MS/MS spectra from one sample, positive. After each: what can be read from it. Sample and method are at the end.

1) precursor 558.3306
[70.0642, 40]
[86.0959, 35]
[155.0774, 37]
[166.0856, 45] <C9H12NO2+>
[171.1466, 79]
[213.1188, 54] <C5H17N4O5+>
[229.1621, 56]
[263.1411, 835]
[264.1376, 113] <C18H18NO+>
[326.2041, 57]
[360.1938, 999] <C19H26N3O4+>
[361.1970, 240]
[362.1964, 34]
[384.6679, 31]
[525.9748, 30]
Best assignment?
[M+H]+ of C29H43N5O6; probably CC(C)C(N)C(=O)NC(C(=O)N1CCCC1C(=O)N1CCCC1C(=O)NC(Cc1ccccc1)C(=O)O)C(C)C or a near isomer. Class: Polypeptides. (p = 0.76). Retention time: 2.8 min.
Chance of each structure for C29H43N5O6 [M+H]+: CC(C)C(N)C(=O)NC(C(=O)N1CCCC1C(=O)N1CCCC1C(=O)NC(Cc1ccccc1)C(=O)O)C(C)C, p=0.76 | none of these, p=0.24

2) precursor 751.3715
[70.0603, 108]
[136.0770, 97] <C8H10NO+>
[166.0881, 89] <C9H12NO2+>
[169.1299, 267]
[181.1001, 97] <C14H13+>
[197.1291, 303] <C10H17N2O2+>
[198.1382, 112]
[209.0968, 143]
[233.1300, 151]
[234.1308, 143] <C10H20NO5+>
[261.1254, 466]
[262.1273, 153]
[263.1383, 999] <C14H19N2O3+>
[264.1353, 118]
[298.1657, 89]
[326.1743, 427]
[327.1859, 100]
[360.1846, 603]
[372.1551, 83]
[374.1722, 143]
[375.1731, 112]
[392.1798, 149]
[461.2465, 230]
[489.2362, 970]
[490.2300, 292]
[493.2438, 89]
[588.2915, 129]
[751.3694, 178] <C38H51N6O10+ (precursor)>
What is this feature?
Ion formula probably C38H51N6O10+. This scan alone may not settle the call. (p = 0.65). Retention time: 2.8 min.
Chance of each structure for C38H50N6O10 [M+H]+: CC(C)C(NC(=O)C1CCCN1C(=O)C(N)Cc1ccc(O)cc1)C(=O)NC(CCC(=O)O)C(=O)N1CCCC1C(=O)NC(Cc1ccccc1)C(=O)O, p=0.49 | none of these, p=0.51

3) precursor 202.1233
[67.0158, 54]
[91.0503, 31]
[95.0465, 49]
[117.0516, 45]
[118.0605, 65]
[119.0739, 54]
[120.0482, 45]
[130.0613, 98]
[156.0790, 33]
[158.0645, 74]
[159.0669, 999]
[160.0747, 250] <C10H10NO+>
[162.0679, 46]
[172.0770, 120] <C11H10NO+>
[175.0618, 80]
[186.0887, 31]
[200.1076, 31]
[202.1230, 480] <C13H16NO+ (precursor)>
Best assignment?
[M+H]+ of C13H15NO, probably 2-butyl-1H-quinolin-4-one, CCCCc1cc(=O)c2ccccc2[nH]1. Class: Quinolines and derivatives. (p = 0.74). Retention time: 2.9 min.
Chance of each structure for C13H15NO [M+H]+: 2-butyl-1H-quinolin-4-one, CCCCc1cc(=O)c2ccccc2[nH]1, p=0.74 | 2-(2-methylpropyl)-1H-quinolin-4-one, CC(C)Cc1cc(=O)c2ccccc2[nH]1, p=0.03 | none of these, p=0.23

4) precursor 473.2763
[70.0656, 139] <C4H8N+>
[131.0673, 80]
[147.0712, 78]
[158.0601, 70] <C10H8NO+>
[178.0345, 65]
[183.0407, 72] <C7H7N2O4+>
[183.1528, 112]
[186.0896, 86]
[208.1485, 61]
[209.0925, 61] <C10H13N2O3+>
[213.1253, 67]
[217.1344, 681] <C13H17N2O+>
[229.1544, 999] <C11H21N2O3+>
[245.1324, 112] <C19H17+>
[246.0533, 80]
[247.0525, 70]
[254.1111, 65] <C11H16N3O4+>
[255.1078, 148] <C10H15N4O4+>
[258.1814, 80] <C12H24N3O3+>
[264.1351, 63]
[284.1306, 65] <C17H18NO3+>
[289.0078, 65]
[312.1662, 59]
[340.8143, 61]
[376.2289, 70]
[430.1952, 70]
[447.1760, 74]
[473.2773, 91] <C25H37N4O5+ (precursor)>
Identity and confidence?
Ion C25H37N4O5+, likely [M+H]+ of C25H36N4O5; structure open. Class: Polypeptides. This scan alone may not settle the call. (p = 0.89). Retention time: 2.9 min.
Chance of each structure for C25H36N4O5 [M+H]+: CCC(C)C(NC(=O)C1CCCN1C(=O)C(Cc1ccccc1)NC(=O)C1CCCN1)C(=O)O (in silico), p=0.15 | CC(C)CC(NC(=O)C1CCCN1C(=O)C(Cc1ccccc1)NC(=O)C1CCCN1)C(=O)O (in silico), p=0.03 | none of these, p=0.82

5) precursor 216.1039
[80.0435, 40]
[94.0547, 59]
[116.0537, 33]
[117.0515, 42]
[146.0242, 67]
[154.0741, 79]
[157.0759, 34]
[159.0629, 77]
[160.0697, 34]
[162.0549, 73] <C9H8NO2+>
[167.0769, 60]
[170.0571, 102]
[171.0689, 88]
[172.0737, 217] <C11H10NO+>
[173.0751, 218]
[175.0609, 56]
[180.0756, 42]
[182.0975, 113]
[183.0652, 313]
[184.0704, 144]
[186.0586, 45]
[196.0705, 50]
[197.0893, 40]
[198.0908, 999] <C13H12NO+>
[199.0944, 136]
[200.0743, 53]
[201.0643, 39]
[216.1020, 232] <C13H14NO2+ (precursor)>
Best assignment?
Ion formula probably C13H14NO2+. This scan alone may not settle the call. (p = 0.85). Retention time: 2.9 min.

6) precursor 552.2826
[127.0810, 91]
[155.0851, 98] <C12H11+>
[182.1190, 69] <C10H16NO2+>
[183.1509, 140] <C10H19N2O+>
[193.1274, 81] <C6H17N4O3+>
[201.1186, 69]
[204.0762, 71]
[211.1452, 308]
[217.0889, 76]
[229.1537, 846]
[251.1351, 86]
[292.0605, 74]
[296.1478, 84]
[303.6880, 91]
[324.1340, 84]
[326.2063, 133]
[340.0967, 86] <C17H14N3O5+>
[342.1412, 556]
[368.2325, 76]
[382.1961, 71]
[417.1542, 89]
[438.2039, 74]
[439.1921, 866] <C21H28N4NaO5+>
[440.1923, 199]
[441.1898, 140]
[454.1715, 130] <C20H25N5NaO6+>
[525.2288, 89]
[552.2790, 999] <C27H39N5NaO6+ (precursor)>
Which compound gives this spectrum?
Tentatively CCC(C)C(NC(=O)C1CCCN1C(=O)CNC(=O)C1CCCN1C(=O)C(N)Cc1ccccc1)C(=O)O or a related isomer (C27H39N5O6, [M+Na]+). Class: Polypeptides. Another ion of the same compound would help confirm this. (p = 0.51). Retention time: 2.9 min.

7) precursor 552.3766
[86.0937, 116]
[116.0673, 75]
[169.1294, 63]
[183.1487, 311] <C10H19N2O+>
[184.1518, 82]
[211.1427, 500]
[212.1582, 128]
[217.1230, 67] <C14H17O2+>
[221.1267, 53]
[229.1547, 999] <C11H21N2O3+>
[230.1523, 60]
[231.1564, 51]
[235.1230, 58] <C16H15N2+>
[262.2162, 60] <C17H28NO+>
[294.1335, 54]
[307.2189, 51]
[324.2323, 72]
[342.2272, 60] <C18H32NO5+>
[365.1196, 74]
[421.2850, 56]
[438.7638, 75]
[439.2847, 104]
[440.2605, 97]
[452.2846, 54] <C22H38N5O5+>
[490.6695, 60]
[507.9885, 56]
[544.2263, 51]
[549.3087, 58]
Which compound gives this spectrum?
Ion C28H50N5O6+, likely [M+H]+ of C28H49N5O6; structure open. (p = 0.75). Retention time: 3.1 min.
Chance of each structure for C28H49N5O6 [M+H]+: CCC(C)C(N)C(=O)N1CCCC1C(=O)NC(C(=O)N1CCCC1C(=O)NC(C(=O)O)C(C)CC)C(C)CC (in silico), p=0.20 | none of these, p=0.80

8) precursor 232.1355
[93.0498, 41]
[130.0621, 41]
[131.0745, 33]
[133.0595, 34]
[144.0795, 42] <C10H10N+>
[146.0561, 91]
[147.0672, 27]
[158.0608, 213] <C10H8NO+>
[159.0668, 816]
[160.0680, 74]
[162.0543, 295] <C9H8NO2+>
[163.0593, 96]
[172.0751, 287] <C11H10NO+>
[173.0843, 78]
[175.0632, 239]
[176.0696, 34] <C10H10NO2+>
[186.0912, 340] <C12H12NO+>
[187.0935, 98]
[188.0695, 43] <C11H10NO2+>
[230.1235, 35]
[232.1322, 999] <C14H18NO2+ (precursor)>
Best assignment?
[M+H]+ of C14H17NO2; best candidate, uncertain: 1-hydroxy-2-pentylquinolin-4-one, CCCCCc1cc(=O)c2ccccc2n1O. Class: Quinolines and derivatives. (p = 0.50). Retention time: 3.5 min.
Chance of each structure for C14H17NO2 [M+H]+: 1-hydroxy-2-pentylquinolin-4-one, CCCCCc1cc(=O)c2ccccc2n1O, p=0.50 | none of these, p=0.50

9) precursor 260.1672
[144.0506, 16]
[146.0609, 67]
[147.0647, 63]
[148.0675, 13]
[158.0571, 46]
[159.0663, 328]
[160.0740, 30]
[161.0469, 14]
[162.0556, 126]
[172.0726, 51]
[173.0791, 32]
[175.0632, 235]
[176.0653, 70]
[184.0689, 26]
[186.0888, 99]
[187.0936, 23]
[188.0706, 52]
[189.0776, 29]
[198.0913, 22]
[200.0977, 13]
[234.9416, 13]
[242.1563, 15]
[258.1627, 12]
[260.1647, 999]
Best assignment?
Likely calcium adduct ion: CaC15H26N+. (p = 0.70). Retention time: 3.5 min.

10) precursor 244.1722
[158.0610, 11]
[159.0677, 334]
[160.0711, 39]
[168.0799, 11]
[172.0740, 150] <C11H10NO+ (*CCc1cc(=O)c2ccccc2[nH]1)>
[173.0800, 40]
[184.0746, 39]
[185.0812, 35]
[186.0825, 21]
[242.1528, 29]
[244.1707, 999] <C16H22NO+ (precursor)>
What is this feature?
[M+H]+ of C16H21NO, probably HHQ, CCCCCCCc1cc(=O)c2ccccc2[nH]1. Class: Quinolines and derivatives. This scan alone may not settle the call. (p = 0.84). Retention time: 4.0 min.
Chance of each structure for C16H21NO [M+H]+: HHQ, CCCCCCCc1cc(=O)c2ccccc2[nH]1, p=0.84 | none of these, p=0.16

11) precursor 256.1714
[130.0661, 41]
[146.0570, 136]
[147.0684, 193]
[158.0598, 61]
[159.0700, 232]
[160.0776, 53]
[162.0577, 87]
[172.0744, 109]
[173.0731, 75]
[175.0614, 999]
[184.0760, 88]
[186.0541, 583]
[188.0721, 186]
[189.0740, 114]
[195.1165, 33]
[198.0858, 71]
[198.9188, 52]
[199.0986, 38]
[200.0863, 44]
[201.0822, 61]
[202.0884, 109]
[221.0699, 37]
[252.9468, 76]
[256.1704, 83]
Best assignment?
Ion formula probably C17H22NO+. Some main peaks are unassigned, so the spectrum may be mixed. Retention time: 4.2 min.

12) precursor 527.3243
[159.0573, 39]
[169.0381, 72]
[185.0843, 63]
[203.0299, 67]
[213.1246, 67]
[256.1567, 101]
[259.1955, 58]
[260.1538, 104]
[270.1840, 999]
[271.1863, 87]
[272.1965, 272]
[287.2000, 67]
[288.1838, 46]
[322.8868, 53]
[343.1471, 53]
[356.2701, 58]
[357.1890, 75]
[381.2486, 65] <C18H37O8+>
[506.8105, 46]
What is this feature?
Tentatively Rha-C10-C10, CCCCCCCC(CC(=O)O)OC(=O)CC(CCCCCCC)OC1OC(C)C(O)C(O)C1O or a related isomer (C26H48O9, [M+Na]+). This scan alone may not settle the call. (p = 0.65). Retention time: 4.3 min.
Chance of each structure for C26H48O9 [M+Na]+: Rha-C10-C10, CCCCCCCC(CC(=O)O)OC(=O)CC(CCCCCCC)OC1OC(C)C(O)C(O)C1O, p=0.33 | none of these, p=0.67

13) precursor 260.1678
[146.0600, 45] <C9H8NO+>
[147.0662, 97]
[159.0634, 16]
[162.0537, 13]
[172.0728, 13]
[175.0622, 321]
[176.0667, 42]
[186.0554, 170]
[187.0571, 38]
[188.0705, 98] <C11H10NO2+>
[189.0759, 26]
[202.0873, 10]
[258.1495, 87]
[260.1643, 999] <C16H22NO2+ (precursor)>
What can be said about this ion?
Ion C16H22NO2+, likely [M+H]+ of C16H21NO2; structure open. (p = 0.78). Retention time: 4.4 min.
Chance of each structure for C16H21NO2 [M+H]+: 2-heptyl-3-hydroxy-4(1H)-Quinolone, CCCCCCCc1nc2ccccc2c(O)c1O, p=0.38 | none of these, p=0.62

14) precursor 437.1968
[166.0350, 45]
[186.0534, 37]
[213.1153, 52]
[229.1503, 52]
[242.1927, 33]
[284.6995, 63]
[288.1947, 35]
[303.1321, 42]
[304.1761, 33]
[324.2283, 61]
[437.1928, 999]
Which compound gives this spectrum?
Ion formula probably C24H30NaO6+. Another ion of the same compound would help confirm this. Retention time: 4.4 min.

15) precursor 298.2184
[130.0663, 16]
[146.0528, 15]
[158.0603, 32] <C10H8NO+>
[159.0681, 360]
[160.0735, 52]
[172.0750, 479] <C11H10NO+>
[173.0819, 67]
[180.0778, 15]
[183.0685, 70]
[184.0757, 43] <C12H10NO+>
[185.0903, 42]
[186.0914, 36] <C12H12NO+>
[196.0820, 20]
[198.0870, 38]
[199.1002, 30]
[200.0536, 17]
[210.0986, 17]
[211.0966, 17]
[296.2007, 105]
[298.2193, 999] <C20H28NO+ (precursor)>
Identity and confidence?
Tentatively CCCCCCCCC=CCc1cc(=O)c2ccccc2[nH]1 or a related isomer (C20H27NO, [M+H]+). Class: Quinolines and derivatives. (p = 0.64). Retention time: 4.5 min.
Chance of each structure for C20H27NO [M+H]+: CCCCCCCCC=CCc1cc(=O)c2ccccc2[nH]1, p=0.50 | 2-[(E)-dec-1-enyl]-1-methylquinolin-4-one, CCCCCCCCC=Cc1cc(=O)c2ccccc2n1C, p=0.06 | 2-octyl-1-prop-1-enylquinolin-4-one, CC=Cn1c(CCCCCCCC)cc(=O)c2ccccc21, p=0.04 | none of these, p=0.40

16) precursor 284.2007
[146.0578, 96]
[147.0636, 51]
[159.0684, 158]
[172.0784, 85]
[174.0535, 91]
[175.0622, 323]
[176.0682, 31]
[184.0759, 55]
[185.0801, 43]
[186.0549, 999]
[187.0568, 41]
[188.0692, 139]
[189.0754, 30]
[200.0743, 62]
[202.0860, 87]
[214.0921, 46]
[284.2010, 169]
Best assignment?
Likely calcium adduct ion: CaC13H30N3O+. (p = 0.91). Retention time: 4.8 min.

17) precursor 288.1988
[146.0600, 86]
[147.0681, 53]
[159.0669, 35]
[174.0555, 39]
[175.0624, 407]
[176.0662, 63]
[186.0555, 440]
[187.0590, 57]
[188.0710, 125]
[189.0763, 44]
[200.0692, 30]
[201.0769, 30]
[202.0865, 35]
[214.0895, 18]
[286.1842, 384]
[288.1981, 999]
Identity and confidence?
Likely calcium adduct ion: CaC17H30N+. (p = 0.56). Retention time: 4.9 min.

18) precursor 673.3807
[85.0260, 22]
[127.0345, 24]
[169.0460, 113] <C6H10NaO4+>
[182.9979, 21]
[185.0038, 22]
[211.1320, 204]
[255.7501, 23]
[263.0387, 33]
[279.1464, 21]
[286.1762, 31]
[315.1052, 662]
[316.1092, 71]
[329.1339, 33]
[333.1194, 104]
[334.1082, 47]
[355.1419, 25]
[357.1847, 66]
[381.2622, 711]
[382.2647, 155]
[478.1440, 23]
[503.2491, 266]
[504.2556, 63]
[527.3175, 219] <C26H48NaO9+>
[528.3203, 59]
[529.3063, 23]
[537.2325, 37]
[669.4223, 44]
[673.3773, 999] <C32H58NaO13+ (precursor)>
Identity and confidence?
Tentatively Rha-Rha-C10-C10, CCCCCCCC(CC(=O)O)OC(=O)CC(CCCCCCC)OC1OC(C)C(O)C(O)C1OC1OC(C)C(O)C(O)C1O or a related isomer (C32H58O13, [M+Na]+). Class: Fatty Acyls. (p = 0.65). Retention time: 4.9 min.
Chance of each structure for C32H58O13 [M+Na]+: Rha-Rha-C10-C10, CCCCCCCC(CC(=O)O)OC(=O)CC(CCCCCCC)OC1OC(C)C(O)C(O)C1OC1OC(C)C(O)C(O)C1O, p=0.65 | CCCCCCCC(CC(=O)O)OC(=O)CC(CCCCCCC)OC1OC(C)C(O)C(OC2OC(C)C(O)C(O)C2O)C1O, p=0.06 | CCCCCCCC(CC(=O)O)OC(=O)CC(CCCCCCC)OC1(OC2OC(C)C(O)C(O)C2O)COC(C)C(O)C1O, p=0.05 | CCCCCC(C)C(CC(=O)O)OC(=O)CC(OC1OC(C)C(O)C(O)C1OC1OC(C)C(O)C(O)C1O)C(C)CCCCC, p=0.04 | none of these, p=0.20

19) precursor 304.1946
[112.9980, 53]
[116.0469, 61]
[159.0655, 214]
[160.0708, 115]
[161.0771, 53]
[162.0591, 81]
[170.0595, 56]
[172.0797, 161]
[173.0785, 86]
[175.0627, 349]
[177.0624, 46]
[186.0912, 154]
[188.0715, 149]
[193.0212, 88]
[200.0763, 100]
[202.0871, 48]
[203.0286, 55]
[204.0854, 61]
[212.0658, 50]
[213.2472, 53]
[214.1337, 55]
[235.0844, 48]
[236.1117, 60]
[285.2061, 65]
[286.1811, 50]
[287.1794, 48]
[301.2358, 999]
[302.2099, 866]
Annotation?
Ion formula probably C18H26NO3+. This scan alone may not settle the call. Some main peaks are unassigned, so the spectrum may be mixed. Retention time: 5.0 min.

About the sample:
Organism: Pseudomonas aeruginosa
Acquired on: microTOF LC
Preparation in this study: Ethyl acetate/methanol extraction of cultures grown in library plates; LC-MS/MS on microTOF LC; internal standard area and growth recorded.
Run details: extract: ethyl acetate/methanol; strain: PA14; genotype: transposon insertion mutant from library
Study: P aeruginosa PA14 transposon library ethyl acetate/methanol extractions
